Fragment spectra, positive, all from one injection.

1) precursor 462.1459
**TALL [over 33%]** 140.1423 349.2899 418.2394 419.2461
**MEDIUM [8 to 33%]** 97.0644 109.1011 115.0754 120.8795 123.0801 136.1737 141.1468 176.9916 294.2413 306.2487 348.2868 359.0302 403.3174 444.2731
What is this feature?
Small ions: 140.1423 C9H18N+, 115.0754 C6H11O2+, 109.1011 C8H13+. Observed at 1302 s.

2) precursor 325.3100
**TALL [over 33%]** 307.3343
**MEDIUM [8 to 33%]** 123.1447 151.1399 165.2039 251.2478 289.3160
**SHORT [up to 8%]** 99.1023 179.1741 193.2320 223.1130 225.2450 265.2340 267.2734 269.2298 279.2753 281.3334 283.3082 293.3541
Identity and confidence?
Ion formula C21H41O2+; adduct and structure open. A better scan would help confirm this. Much of the strong signal is not assigned to this ion. Observed at 1333 s.

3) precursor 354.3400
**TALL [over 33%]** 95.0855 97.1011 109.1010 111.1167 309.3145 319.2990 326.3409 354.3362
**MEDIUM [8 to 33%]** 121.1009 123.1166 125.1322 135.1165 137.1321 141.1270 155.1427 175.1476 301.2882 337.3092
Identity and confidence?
Small ions: 137.1321 C10H17+, 135.1165 C10H15+, 125.1322 C9H17+, 123.1166 C9H15+, 121.1009 C9H13+, 111.1167 C8H15+, 109.1010 C8H13+, 97.1011 C7H13+, 95.0855 C7H11+. Observed at 1408 s.

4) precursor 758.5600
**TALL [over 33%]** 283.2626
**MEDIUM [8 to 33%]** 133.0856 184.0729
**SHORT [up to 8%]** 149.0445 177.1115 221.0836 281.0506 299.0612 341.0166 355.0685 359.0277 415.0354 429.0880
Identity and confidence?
Tentatively CCCCCCCCCCCCCCCC(=O)OCCOCCOCCOCCOCCOCCOCCOCCOCCOCCOCCO or a related isomer (C38H76O13, [M+NH4]+). Confidence 0.52. Observed at 1410 s.
Peak formulas, by exact mass: 133.0856 C6H13O3+; 184.0729 C9H12O4+•; 283.2626 C18H35O2+; 299.0612 C9H15O11+
Ranked candidates for C38H76O13 [M+NH4]+: CCCCCCCCCCCCCCCC(=O)OCCOCCOCCOCCOCCOCCOCCOCCOCCOCCOCCO, p=0.42; something else, p=0.58

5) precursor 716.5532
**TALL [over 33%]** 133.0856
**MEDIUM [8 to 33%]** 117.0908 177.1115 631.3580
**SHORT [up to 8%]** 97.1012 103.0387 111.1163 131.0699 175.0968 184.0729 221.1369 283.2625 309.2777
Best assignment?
Tentatively CCCCCCCCCCCCCCOCCOCCOCCOCCOCCOCCOCCOCCOCCOCCOCCO or a related isomer (C36H74O12, [M+NH4]+). Likely class: Organooxygen compounds. Confidence 0.52. Observed at 1319 s.
Peak formulas, by exact mass: 97.1012 C7H13+; 111.1163 C8H15+; 117.0908 C6H13O2+; 131.0699 C6H11O3+; 133.0856 C6H13O3+; 177.1115 C8H17O4+; 283.2625 C18H35O2+
Ranked candidates for C36H74O12 [M+NH4]+: CCCCCCCCCCCCCCOCCOCCOCCOCCOCCOCCOCCOCCOCCOCCOCCO, p=0.44; something else, p=0.56

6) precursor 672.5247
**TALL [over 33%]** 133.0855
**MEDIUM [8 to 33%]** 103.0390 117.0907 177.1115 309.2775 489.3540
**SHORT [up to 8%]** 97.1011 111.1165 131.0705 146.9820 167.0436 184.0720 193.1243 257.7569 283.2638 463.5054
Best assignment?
C34H74NO11+; most likely C34H70O11 as [M+NH4]+. No structure assigned. Likely class: Organooxygen compounds. A better scan would help confirm this. Confidence 0.86. Observed at 1339 s.
Peak formulas, by exact mass: 97.1011 C7H13+; 103.0390 C4H7O3+; 117.0907 C6H13O2+; 133.0855 C6H13O3+; 177.1115 C8H17O4+; 309.2775 C20H37O2+
Ranked candidates for C34H70O11 [M+NH4]+: CCCCCCCCCCCCCCOCCOCCOCCOCCOCCOCCOCCOCCOCCOCCO, p=0.39; something else, p=0.61

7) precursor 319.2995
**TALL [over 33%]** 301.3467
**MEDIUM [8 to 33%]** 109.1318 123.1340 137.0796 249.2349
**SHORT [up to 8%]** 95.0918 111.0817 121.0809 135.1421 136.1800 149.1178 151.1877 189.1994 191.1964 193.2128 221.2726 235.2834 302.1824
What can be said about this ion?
Ion formula C22H39O+; adduct and structure open. A better scan would help confirm this. Much of the strong signal is not assigned to this ion. Observed at 1459 s.

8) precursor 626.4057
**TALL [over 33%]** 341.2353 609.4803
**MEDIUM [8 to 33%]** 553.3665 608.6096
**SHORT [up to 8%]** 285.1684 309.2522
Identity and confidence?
Ion formula C37H56NO7+; adduct and structure open. A better scan would help confirm this. Much of the strong signal is not assigned to this ion. Observed at 1323 s.

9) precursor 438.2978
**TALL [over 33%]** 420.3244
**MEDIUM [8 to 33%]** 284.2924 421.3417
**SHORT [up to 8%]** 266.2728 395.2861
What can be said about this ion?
Ion formula C21H45NO6P+; adduct and structure open. A better scan would help confirm this. Much of the strong signal is not assigned to this ion. Observed at 1312 s.

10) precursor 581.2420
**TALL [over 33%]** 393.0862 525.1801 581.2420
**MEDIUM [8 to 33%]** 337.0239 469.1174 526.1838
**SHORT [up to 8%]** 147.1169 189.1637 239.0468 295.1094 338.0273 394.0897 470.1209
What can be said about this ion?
Mass differences fit C4H8 to 525.1801. Small ions: 147.1169 C11H15+. Observed at 1387 s.

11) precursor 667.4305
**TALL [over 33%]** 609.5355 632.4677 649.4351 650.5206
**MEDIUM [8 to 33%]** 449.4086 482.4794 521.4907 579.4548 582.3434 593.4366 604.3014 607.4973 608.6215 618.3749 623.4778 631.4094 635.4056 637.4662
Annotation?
Mass differences fit CH4O to 635.4056, 2 H2O to 631.4094. Observed at 1330 s.

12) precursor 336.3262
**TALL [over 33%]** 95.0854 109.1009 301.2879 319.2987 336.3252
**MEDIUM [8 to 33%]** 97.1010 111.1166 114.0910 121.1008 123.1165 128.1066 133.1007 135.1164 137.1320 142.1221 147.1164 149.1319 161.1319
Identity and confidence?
Tentatively the lipid FA 22:2 amide (C22H41NO, [M+H]+). Confidence 0.81. Observed at 1450 s.
Peak formulas, by exact mass: 95.0854 C7H11+; 97.1010 C7H13+; 109.1009 C8H13+; 111.1166 C8H15+; 114.0910 C6H12NO+; 121.1008 C9H13+; 123.1165 C9H15+; 128.1066 C7H14NO+; 133.1007 C10H13+; 135.1164 C10H15+; 137.1320 C10H17+; 142.1221 C8H16NO+; 147.1164 C11H15+; 149.1319 C11H17+; 161.1319 C12H17+; 301.2879 C22H37+ (H2O + NH3 lost); 319.2987 C22H39O+ (NH3 lost); 336.3252 C22H42NO+ (precursor)

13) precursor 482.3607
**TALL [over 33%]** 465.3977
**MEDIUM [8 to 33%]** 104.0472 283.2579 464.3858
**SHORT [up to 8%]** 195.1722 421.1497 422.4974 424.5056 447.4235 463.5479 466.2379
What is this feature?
Ion formula C24H53NO6P+; adduct and structure open. A better scan would help confirm this. Much of the strong signal is not assigned to this ion. Observed at 1296 s.

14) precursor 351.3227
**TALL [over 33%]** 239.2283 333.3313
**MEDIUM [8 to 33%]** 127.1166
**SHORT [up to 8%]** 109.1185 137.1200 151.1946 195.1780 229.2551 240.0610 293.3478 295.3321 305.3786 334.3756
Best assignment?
Best ion formula, uncertain: C19H39N6+. A better scan would help confirm this. Much of the strong signal is not assigned to this ion. Observed at 1350 s.

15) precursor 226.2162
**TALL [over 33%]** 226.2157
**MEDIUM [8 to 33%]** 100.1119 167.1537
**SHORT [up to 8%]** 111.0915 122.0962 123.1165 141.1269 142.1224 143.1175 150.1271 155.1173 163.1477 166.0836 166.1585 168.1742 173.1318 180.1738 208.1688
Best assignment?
Best ion formula, uncertain: C14H28NO+. This spectrum alone may not be enough to confirm it. Confidence 0.77. Observed at 1331 s.
Peak formulas, by exact mass: 100.1119 C6H14N+; 122.0962 C8H12N+; 123.1165 C9H15+; 141.1269 C9H17O+ (C5H11N lost); 142.1224 C8H16NO+ (C6H12 lost); 163.1477 C12H19+ (C2H9NO lost); 166.1585 C11H20N+ (C3H8O lost); 168.1742 C11H22N+ (C3H6O lost); 180.1738 C12H22N+ (C2H6O lost); 226.2157 C14H28NO+ (precursor)

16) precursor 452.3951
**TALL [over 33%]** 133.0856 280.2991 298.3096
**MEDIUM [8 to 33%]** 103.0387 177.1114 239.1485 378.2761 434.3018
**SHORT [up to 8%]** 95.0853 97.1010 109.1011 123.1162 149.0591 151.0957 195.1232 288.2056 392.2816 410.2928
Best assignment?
Best ion formula, uncertain: C24H54NO6+. Observed at 1444 s.

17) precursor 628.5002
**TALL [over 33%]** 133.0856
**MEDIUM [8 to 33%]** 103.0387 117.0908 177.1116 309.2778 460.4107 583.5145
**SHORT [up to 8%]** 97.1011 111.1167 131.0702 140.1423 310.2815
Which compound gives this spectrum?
C32H70NO10+; most likely C32H66O10 as [M+NH4]+. No structure assigned. Likely class: Organooxygen compounds. Confidence 0.97. Observed at 1357 s.
Peak formulas, by exact mass: 97.1011 C7H13+; 103.0387 C4H7O3+; 117.0908 C6H13O2+; 133.0856 C6H13O3+; 177.1116 C8H17O4+; 309.2778 C20H37O2+
Ranked candidates for C32H66O10 [M+NH4]+: CCCCCCCCCCCCCCOCCOCCOCCOCCOCCOCCOCCOCCOCCO, p=0.30; something else, p=0.70

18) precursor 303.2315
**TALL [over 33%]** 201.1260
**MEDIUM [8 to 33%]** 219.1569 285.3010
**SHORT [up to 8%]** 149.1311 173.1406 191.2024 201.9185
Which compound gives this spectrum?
Best ion formula, uncertain: C20H31O2+. Confidence 0.88. Observed at 1344 s.
Peak formulas, by exact mass: 201.1260 C14H17O+

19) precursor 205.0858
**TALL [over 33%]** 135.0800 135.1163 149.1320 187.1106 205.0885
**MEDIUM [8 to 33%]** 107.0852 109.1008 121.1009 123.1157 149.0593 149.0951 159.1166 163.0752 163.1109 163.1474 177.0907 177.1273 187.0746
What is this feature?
Ion formula C12H13O3+; adduct and structure open. Observed at 1435 s.

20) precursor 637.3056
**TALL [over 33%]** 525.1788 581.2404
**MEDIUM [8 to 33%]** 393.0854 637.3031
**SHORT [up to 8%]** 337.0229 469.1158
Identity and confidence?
Best ion formula, uncertain: C33H51O8P2+. This ion alone may not settle the call. Confidence 0.63. Observed at 1377 s.
Peak formulas, by exact mass: 337.0229 C11H15O8P2+; 393.0854 C15H23O8P2+; 469.1158 C21H27O8P2+; 525.1788 C25H35O8P2+; 581.2404 C29H43O8P2+ (C4H8 lost); 637.3031 C33H51O8P2+ (precursor)

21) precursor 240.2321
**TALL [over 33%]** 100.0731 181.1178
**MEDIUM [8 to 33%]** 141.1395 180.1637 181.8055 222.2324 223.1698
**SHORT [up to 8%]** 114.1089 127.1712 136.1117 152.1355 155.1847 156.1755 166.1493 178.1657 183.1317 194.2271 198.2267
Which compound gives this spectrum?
Best ion formula, uncertain: C15H30NO+. Much of the strong signal is not assigned to this ion. Observed at 1295 s.

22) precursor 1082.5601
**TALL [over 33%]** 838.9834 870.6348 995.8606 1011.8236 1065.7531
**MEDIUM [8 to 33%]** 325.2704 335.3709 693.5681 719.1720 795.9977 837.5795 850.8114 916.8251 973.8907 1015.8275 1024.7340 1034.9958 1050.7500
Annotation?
Best ion formula, uncertain: C51H86NO23+. The selected precursor is its M+2 isotope peak. Observed at 1425 s.

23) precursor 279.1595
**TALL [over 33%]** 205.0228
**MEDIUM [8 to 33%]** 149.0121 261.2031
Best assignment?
Ion formula C16H23O4+; adduct and structure open. A better scan would help confirm this. Much of the strong signal is not assigned to this ion. Observed at 1353 s.

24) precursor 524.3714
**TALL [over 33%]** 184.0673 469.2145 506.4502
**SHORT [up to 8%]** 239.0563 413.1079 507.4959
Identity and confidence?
Ion formula C26H55NO7P+; adduct and structure open. Much of the strong signal is not assigned to this ion. Observed at 1383 s.

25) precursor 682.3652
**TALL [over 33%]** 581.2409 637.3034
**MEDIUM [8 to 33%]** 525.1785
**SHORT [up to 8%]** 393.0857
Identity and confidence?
Candidate ion formulas, none certain: C31H56NO15+, score 0.41. Observed at 1398 s.

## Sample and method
Species: Homo sapiens
MS platform: LTQ Orbitrap Velos
Method: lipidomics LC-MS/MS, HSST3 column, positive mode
Time: 0 h
Material: primary lung fibroblasts
Treatment: icMERS-CoV infection
Title: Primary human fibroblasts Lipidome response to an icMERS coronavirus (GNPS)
